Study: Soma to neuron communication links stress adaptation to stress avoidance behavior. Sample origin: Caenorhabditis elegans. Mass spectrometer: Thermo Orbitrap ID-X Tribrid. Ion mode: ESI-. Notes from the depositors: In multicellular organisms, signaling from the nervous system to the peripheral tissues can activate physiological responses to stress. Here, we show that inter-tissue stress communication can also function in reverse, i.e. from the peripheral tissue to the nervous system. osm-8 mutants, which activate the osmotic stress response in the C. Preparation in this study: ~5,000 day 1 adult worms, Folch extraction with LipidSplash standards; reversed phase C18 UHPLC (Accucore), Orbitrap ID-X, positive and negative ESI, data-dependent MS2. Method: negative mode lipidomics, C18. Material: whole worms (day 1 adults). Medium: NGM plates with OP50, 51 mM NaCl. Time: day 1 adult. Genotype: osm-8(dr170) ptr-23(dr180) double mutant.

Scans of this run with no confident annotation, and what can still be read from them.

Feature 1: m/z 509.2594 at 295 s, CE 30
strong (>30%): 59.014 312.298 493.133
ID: Best ion formula, uncertain: C23H41O12-. This ion alone may not settle the call.

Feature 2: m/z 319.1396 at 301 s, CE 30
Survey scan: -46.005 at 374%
strong (>30%): 59.014 [C2H3O2-] 87.009 [C3H3O3-]
medium (5-30%): 50.188 51.565 52.903 64.851 72.330 102.156 185.472
ID: Best ion formula, uncertain: C14H23O8-. Estimated probability 0.85.

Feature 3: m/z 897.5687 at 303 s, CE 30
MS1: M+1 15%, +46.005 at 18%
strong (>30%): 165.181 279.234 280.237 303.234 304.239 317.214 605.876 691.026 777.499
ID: Best ion formula, uncertain: C48H83NO12P-. What was isolated is the M+1 isotope of that ion.

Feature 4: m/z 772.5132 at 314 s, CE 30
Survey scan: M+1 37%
strong (>30%): 281.250 311.223 [C18H31O4-] 772.512 [C41H75NO10P- precursor]
medium (5-30%): 85.049 100.899 171.104 293.212 [C18H29O3-] 319.204 [C16H32O4P-]
ID: C41H75NO10P-; most likely C41H76NO10P as [M-H]-. No structure assigned. This scan alone may not settle the call. Estimated probability 0.82.

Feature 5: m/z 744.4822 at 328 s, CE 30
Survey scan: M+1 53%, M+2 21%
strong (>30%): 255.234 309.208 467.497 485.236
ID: Ion formula C39H71NO10P-; adduct and structure open. This scan alone may not settle the call.

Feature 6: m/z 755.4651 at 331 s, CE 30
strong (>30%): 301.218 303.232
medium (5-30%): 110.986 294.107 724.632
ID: Best ion formula, uncertain: C44H68O8P-.

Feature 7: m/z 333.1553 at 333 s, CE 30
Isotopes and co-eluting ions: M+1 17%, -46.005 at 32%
strong (>30%): 57.035 [C3H5O-] 59.014 [C2H3O2-] 87.009 [C3H3O3-]
medium (5-30%): 70.939 117.144 143.072 [C7H11O3- (C8H14O5 lost)] 280.097
ID: Ion formula C15H25O8-; adduct and structure open. This scan alone may not settle the call. Estimated probability 0.96.

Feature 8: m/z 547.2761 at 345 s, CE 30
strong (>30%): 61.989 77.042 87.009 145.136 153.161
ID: Best ion formula, uncertain: C26H43O12-. This ion alone may not settle the call. Much of the strong signal is not assigned to this ion. The spectrum may be mixed.

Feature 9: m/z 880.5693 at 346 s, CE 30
strong (>30%): 217.198 281.248 [C18H33O2-] 295.228 [C18H31O3-] 297.243 [C18H33O3-] 301.218 [C20H29O2-] 303.233 [C20H31O2-] 655.459 [C40H63O7-] 728.301 806.530
ID: Ion formula C48H83NO11P-; adduct and structure open. Class: Glycerophospholipids. Estimated probability 0.99.

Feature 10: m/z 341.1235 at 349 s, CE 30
strong (>30%): 59.014 [C2H3O2-] 87.009 [C3H3O3-] 295.265
ID: Best ion formula, uncertain: C16H21O8-. Estimated probability 0.72. The spectrum may be mixed.

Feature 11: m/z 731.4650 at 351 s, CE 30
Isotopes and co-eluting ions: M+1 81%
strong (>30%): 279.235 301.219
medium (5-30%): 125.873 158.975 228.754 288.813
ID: Best ion formula, uncertain: C42H68O8P-.

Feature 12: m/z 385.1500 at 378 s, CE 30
strong (>30%): 59.014 [C2H3O2-] 62.061 82.948 87.009 [C3H3O3-] 101.089 103.055 [C8H7-] 113.061 [C6H9O2-] 140.126
ID: Best ion formula, uncertain: C18H25O9-. Estimated probability 0.65. The spectrum may be mixed.

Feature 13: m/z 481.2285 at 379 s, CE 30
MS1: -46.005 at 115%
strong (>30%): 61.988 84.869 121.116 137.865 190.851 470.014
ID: Best ion formula, uncertain: C21H37O12-. This ion alone may not settle the call. Much of the strong signal is not assigned to this ion.

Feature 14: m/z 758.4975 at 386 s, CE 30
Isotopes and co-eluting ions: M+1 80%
strong (>30%): 227.202 [C14H27O2-] 249.186 [C16H25O2-] 251.212 269.248 [C17H33O2-] 281.250 290.335 297.245 306.163 311.224 [C21H29NO-•] 632.205 750.055
ID: Best ion formula, uncertain: C40H73NO10P-. This scan alone may not settle the call. Estimated probability 0.83.

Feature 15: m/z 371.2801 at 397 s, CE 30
strong (>30%): 59.014 [C2H3O2-]
medium (5-30%): 77.971 121.032 305.180 337.272
ID: Best ion formula, uncertain: C21H39O5-. Estimated probability 0.90. The spectrum may be mixed.

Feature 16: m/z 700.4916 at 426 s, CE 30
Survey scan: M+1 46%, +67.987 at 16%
strong (>30%): 281.249 [C18H33O2-] 700.493 [C38H71NO8P- precursor]
medium (5-30%): 78.064 439.832 581.639
ID: C38H71NO8P-; most likely C38H72NO8P as [M-H]-. No structure assigned. Class: Glycerophospholipids. Estimated probability 0.79.

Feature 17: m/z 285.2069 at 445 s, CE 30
strong (>30%): 59.014 [C2H3O2-] 285.207 [C16H29O4- precursor]
medium (5-30%): 61.905 65.019 80.095 87.009 [C3H3O3- (C13H26O lost)]
ID: C16H29O4-; most likely C16H30O4 as [M-H]-. No structure assigned. Estimated probability 0.70. The spectrum may be mixed.

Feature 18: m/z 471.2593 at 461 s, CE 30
strong (>30%): 59.014 [C2H3O2-]
medium (5-30%): 50.929 82.969 311.850
ID: Best ion formula, uncertain: C24H39O9-. This ion alone may not settle the call. Estimated probability 0.64. The spectrum may be mixed.

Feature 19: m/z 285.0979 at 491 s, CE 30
strong (>30%): 59.014 [C2H3O2-] 87.009 [C3H3O3- (C10H14O4 lost)]
medium (5-30%): 59.077 267.198
ID: Best ion formula, uncertain: C13H17O7-. Estimated probability 0.62. The spectrum may be mixed.

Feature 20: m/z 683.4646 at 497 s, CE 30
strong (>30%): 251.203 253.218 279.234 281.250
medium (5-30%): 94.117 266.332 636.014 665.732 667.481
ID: Best ion formula, uncertain: C38H68O8P-.

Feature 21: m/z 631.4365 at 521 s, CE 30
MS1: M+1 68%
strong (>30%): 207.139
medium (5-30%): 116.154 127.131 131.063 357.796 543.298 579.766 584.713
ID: Ranked ion formulas (unconfirmed): C41H59O5- (35% of fragment height).

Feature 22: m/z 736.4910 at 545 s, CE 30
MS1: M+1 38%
strong (>30%): 277.217 [C18H29O2-] 279.233 [C18H31O2-]
medium (5-30%): 278.222 280.237 281.250 303.233 [C20H31O2-] 305.250 306.251 736.500 [C41H71NO8P- precursor]
ID: Tentatively the lipid PE 36:5 (C41H72NO8P, [M-H]-). Estimated probability 0.51.
